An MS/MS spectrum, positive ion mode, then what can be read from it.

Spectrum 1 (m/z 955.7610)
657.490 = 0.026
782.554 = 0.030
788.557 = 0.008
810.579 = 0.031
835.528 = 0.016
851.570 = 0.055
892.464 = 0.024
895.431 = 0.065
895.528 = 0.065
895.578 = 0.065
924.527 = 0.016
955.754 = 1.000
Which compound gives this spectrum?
Best ion formula, uncertain: C57H104NaO9+. This ion alone may not settle the call. RT 397 s.

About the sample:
Run type: pooled QC
Dataset: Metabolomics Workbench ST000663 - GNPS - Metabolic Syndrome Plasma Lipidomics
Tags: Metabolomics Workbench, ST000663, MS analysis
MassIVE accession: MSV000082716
